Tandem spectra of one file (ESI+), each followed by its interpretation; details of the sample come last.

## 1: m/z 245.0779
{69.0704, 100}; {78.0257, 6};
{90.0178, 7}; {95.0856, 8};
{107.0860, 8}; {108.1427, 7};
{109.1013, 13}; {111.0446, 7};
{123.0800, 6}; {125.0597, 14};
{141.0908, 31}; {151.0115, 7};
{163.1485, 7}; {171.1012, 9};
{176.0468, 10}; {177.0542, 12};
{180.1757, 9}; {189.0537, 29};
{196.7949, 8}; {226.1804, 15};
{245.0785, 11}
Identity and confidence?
By mass alone: 111.0446 C6H7O2+, 109.1013 C8H13+, 107.0860 C8H11+, 95.0856 C7H11+, 69.0704 C5H9+. Ranked ion formulas (unconfirmed): C12H14NaO4+ 0.10. It comes off at 8.7 min.

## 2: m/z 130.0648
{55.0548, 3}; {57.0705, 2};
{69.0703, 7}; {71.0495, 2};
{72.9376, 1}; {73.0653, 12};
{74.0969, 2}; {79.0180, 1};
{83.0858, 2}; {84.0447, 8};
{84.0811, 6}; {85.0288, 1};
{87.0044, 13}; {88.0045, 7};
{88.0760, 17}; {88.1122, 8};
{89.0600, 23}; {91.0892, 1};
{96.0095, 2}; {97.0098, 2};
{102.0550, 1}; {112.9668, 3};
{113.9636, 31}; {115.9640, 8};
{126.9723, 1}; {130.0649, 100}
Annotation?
Tentative composition C9H8N+. The call may need more than this one scan. It comes off at 8.6 min.

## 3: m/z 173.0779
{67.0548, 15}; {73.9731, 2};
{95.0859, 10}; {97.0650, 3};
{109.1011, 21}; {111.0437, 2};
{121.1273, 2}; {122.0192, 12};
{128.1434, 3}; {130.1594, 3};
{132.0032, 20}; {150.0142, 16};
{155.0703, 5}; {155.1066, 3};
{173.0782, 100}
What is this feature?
Tentative composition C6H14NaO4+. The call may need more than this one scan. It comes off at 8.8 min.

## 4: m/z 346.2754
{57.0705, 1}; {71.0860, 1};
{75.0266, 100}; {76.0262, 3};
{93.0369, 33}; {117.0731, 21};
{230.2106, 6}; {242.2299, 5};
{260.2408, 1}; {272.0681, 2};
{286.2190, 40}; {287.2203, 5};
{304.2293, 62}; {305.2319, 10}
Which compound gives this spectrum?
Losses from the precursor: C3H6 to 304.2293. Ranked ion formulas (unconfirmed): C19H40NO2S+ 0.11. It comes off at 8.7 min.

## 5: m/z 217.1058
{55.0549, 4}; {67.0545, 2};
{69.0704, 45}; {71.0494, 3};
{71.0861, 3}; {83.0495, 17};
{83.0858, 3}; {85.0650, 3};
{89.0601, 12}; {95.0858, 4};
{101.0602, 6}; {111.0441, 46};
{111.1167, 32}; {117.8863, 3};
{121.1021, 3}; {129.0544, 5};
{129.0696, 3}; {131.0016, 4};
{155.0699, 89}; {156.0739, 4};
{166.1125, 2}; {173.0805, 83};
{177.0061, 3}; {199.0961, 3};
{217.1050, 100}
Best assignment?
Ranked ion formulas (unconfirmed): C10H17O5+ 0.75. The first would be C10H16O5 as [M+H]+. Assuming C10H17O5+: fragment formulas: 173.0805 C8H13O4+, 155.0699 C8H11O3+, 129.0544 C6H9O3+, 111.1167 C8H15+, 111.0441 C6H7O2+, 101.0602 C5H9O2+, 95.0858 C7H11+, 89.0601 C4H9O2+, 83.0495 C5H7O+, 69.0704 C5H9+, 55.0549 C4H7+. It comes off at 8.7 min.

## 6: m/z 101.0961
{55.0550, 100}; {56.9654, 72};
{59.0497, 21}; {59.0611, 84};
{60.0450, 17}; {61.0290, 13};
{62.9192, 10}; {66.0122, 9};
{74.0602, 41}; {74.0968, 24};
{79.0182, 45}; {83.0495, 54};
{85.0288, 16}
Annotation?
Ion C6H13O+, likely [M+H]+ of C6H12O; structure open. Some main peaks are unassigned, so the spectrum may be mixed. It comes off at 8.6 min.

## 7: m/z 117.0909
{58.0657, 27}; {59.0498, 100} [C3H7O+];
{59.0736, 7}; {63.9885, 8};
{72.0448, 16}; {72.0812, 16};
{73.0653, 18} [C4H9O+]; {75.0264, 36};
{84.8820, 7}; {89.0600, 49} [C4H9O2+];
{89.0794, 29}; {93.0372, 8};
{95.0492, 7}; {100.1119, 27};
{113.9346, 7}; {117.0909, 36} [C6H13O2+ (precursor)]
Identity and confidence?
Tentative composition C6H13O2+. Possibly formed in the source. It comes off at 8.7 min.

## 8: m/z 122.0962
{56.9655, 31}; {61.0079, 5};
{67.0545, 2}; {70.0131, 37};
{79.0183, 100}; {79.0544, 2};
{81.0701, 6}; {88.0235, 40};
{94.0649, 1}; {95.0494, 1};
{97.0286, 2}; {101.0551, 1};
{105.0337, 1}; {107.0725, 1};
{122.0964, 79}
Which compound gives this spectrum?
Ion formula C8H12N+; adduct and structure open. A better scan would help confirm this. Some main peaks are unassigned, so the spectrum may be mixed. It comes off at 8.8 min.

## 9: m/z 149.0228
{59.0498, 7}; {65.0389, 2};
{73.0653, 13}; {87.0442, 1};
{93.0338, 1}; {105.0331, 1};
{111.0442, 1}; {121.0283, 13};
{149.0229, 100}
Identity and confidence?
Ion formula C8H5O3+; adduct and structure open. It comes off at 8.8 min.

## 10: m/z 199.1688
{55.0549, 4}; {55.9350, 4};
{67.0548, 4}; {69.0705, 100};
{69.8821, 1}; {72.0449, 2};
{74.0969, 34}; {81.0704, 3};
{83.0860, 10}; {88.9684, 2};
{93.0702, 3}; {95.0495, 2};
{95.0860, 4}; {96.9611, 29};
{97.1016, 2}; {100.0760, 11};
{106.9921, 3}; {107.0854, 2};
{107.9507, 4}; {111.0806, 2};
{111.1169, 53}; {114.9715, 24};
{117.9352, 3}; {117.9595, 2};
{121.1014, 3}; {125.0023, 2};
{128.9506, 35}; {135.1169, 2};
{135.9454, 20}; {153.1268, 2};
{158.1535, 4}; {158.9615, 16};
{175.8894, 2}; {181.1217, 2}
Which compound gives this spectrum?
Ion C12H23O2+, likely [M+H]+ of C12H22O2; structure open. It comes off at 8.7 min.

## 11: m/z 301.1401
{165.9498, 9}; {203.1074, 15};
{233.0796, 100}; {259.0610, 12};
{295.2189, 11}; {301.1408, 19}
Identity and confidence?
Tentative composition C16H22NaO4+. It comes off at 8.6 min.

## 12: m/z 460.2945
{79.9980, 6}; {108.0446, 39} [C6H6NO+];
{148.8096, 7}; {264.1731, 100} [C19H22N+];
{292.1833, 9}; {332.2355, 26} [C24H30N+]
What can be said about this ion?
Tentative composition C29H38N3O2+. It comes off at 8.7 min.

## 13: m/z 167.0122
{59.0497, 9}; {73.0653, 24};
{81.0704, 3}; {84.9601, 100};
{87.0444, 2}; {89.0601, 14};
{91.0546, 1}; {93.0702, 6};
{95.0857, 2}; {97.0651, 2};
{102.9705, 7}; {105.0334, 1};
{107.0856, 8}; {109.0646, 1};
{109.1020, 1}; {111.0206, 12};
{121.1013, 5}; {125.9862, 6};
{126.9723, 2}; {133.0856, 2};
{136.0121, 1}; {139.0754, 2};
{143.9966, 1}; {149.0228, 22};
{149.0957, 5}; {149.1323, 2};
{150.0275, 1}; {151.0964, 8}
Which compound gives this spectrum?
By mass alone: 59.0497 C3H7O+. It comes off at 8.7 min.

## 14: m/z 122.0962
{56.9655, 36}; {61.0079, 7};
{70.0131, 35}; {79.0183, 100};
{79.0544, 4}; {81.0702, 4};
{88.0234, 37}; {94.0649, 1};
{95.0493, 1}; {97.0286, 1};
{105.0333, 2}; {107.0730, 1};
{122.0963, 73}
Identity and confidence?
Ion formula C8H12N+; adduct and structure open. A better scan would help confirm this. Some main peaks are unassigned, so the spectrum may be mixed. It comes off at 8.6 min.

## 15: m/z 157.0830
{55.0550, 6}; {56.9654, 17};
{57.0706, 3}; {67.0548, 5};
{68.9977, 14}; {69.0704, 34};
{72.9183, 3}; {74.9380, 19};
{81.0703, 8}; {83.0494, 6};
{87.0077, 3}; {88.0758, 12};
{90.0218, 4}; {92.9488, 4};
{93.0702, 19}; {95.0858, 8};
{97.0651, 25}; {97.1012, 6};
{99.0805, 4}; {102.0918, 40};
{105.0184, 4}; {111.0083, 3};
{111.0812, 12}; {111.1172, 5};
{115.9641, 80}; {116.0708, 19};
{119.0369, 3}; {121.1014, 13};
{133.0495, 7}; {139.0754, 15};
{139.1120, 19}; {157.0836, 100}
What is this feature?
Tentative composition C6H14NaO3+. This ion alone may not settle the call. Some main peaks are unassigned, so the spectrum may be mixed. It comes off at 8.7 min.

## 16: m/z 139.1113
{56.9655, 100}; {69.0704, 25} [C5H9+];
{79.0548, 9} [C6H7+]; {81.0704, 16} [C6H9+];
{83.0496, 68} [C5H7O+]; {83.8750, 5};
{90.0236, 6}; {93.0703, 35} [C7H9+];
{95.0855, 24} [C7H11+]; {97.0655, 12} [C6H9O+];
{98.9617, 26}; {98.9842, 7};
{111.0207, 7}; {116.9722, 41};
{121.1014, 49} [C9H13+]; {139.1115, 74} [C9H15O+ (precursor)]
What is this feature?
Ion formula C9H15O+; adduct and structure open. It comes off at 8.7 min.
Structure candidates, most likely first: Trans,cis-2,6-Nonadienal, CCC=CCCC=CC=O as [M+H]+: 10%; 4-Hydroxynonenal, CCCCCC(O)C=CC=O as [M+H-H2O]+: 5%; 2-prop-2-enylcyclohexan-1-one, C=CCC1CCCCC1=O as [M+H]+: 3%; other: 82%

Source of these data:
Listed for the study as a whole: Bacteria, Fungi
MS platform: Q Exactive Plus
Material: building material coupon swab
Setting: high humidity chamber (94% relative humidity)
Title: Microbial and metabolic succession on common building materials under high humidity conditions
